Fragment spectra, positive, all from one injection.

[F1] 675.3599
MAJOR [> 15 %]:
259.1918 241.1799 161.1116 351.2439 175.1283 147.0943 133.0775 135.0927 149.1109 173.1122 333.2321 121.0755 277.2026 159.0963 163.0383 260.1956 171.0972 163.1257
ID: Low-mass fragments fit 121.0755 C7H9N2+. RT 4.3 min.

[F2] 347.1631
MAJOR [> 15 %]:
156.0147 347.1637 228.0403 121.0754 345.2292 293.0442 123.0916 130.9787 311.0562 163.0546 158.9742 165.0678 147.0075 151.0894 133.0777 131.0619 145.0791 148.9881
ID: Low-mass fragments fit 163.0546 C13H7+, 123.0916 C7H11N2+, 121.0754 C7H9N2+. RT 5.1 min.

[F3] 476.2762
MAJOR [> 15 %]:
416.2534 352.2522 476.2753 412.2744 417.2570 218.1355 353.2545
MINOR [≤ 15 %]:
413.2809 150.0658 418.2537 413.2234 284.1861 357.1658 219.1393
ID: Losses from the precursor: C2H4O2 to 416.2534. Low-mass fragments fit 150.0658 C7H8N3O+. RT 5.3 min.

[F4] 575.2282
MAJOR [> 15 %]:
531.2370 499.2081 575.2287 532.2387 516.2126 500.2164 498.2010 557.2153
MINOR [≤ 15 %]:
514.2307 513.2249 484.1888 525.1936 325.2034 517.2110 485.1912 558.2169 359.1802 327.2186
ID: Losses from the precursor: H2O to 557.2153, CO2 to 531.2370. RT 6.0 min.

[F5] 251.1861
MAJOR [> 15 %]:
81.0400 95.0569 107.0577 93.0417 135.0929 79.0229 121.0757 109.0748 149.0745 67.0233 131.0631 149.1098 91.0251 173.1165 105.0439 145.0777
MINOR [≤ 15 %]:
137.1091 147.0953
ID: Low-mass fragments fit 121.0757 C7H9N2+. RT 6.0 min.

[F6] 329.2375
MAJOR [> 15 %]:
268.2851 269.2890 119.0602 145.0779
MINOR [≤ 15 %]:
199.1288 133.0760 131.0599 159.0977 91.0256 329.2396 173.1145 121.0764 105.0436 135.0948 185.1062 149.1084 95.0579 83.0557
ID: Low-mass fragments fit 121.0764 C7H9N2+, 119.0602 C7H7N2+. RT 7.1 min.

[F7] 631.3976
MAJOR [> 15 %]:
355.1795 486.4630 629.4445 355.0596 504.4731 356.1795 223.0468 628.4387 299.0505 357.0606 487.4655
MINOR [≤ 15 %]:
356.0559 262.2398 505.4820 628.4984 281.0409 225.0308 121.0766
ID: Low-mass fragments fit 121.0766 C7H9N2+. RT 8.5 min.

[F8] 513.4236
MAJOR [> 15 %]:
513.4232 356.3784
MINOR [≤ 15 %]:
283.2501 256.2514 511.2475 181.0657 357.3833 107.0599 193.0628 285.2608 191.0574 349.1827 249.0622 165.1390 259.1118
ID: Low-mass fragments fit 165.1390 C10H17N2+, 107.0599 C6H7N2+. RT 10.8 min.

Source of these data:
Organism or sample type: Sarcophyton glaucum
Acquired on: maXis
This injection: extract: dichloromethane-methanol (1:1); latitude and longitude as deposited: 7.08 N, 134.26 E; strain: S. glaucum clade D; material: soft coral crude extract; method: C18 reverse phase, ESI positive, maXis; setting: Turtle Cove
Data set: Sarcophyton coral samples from Palau
Keywords: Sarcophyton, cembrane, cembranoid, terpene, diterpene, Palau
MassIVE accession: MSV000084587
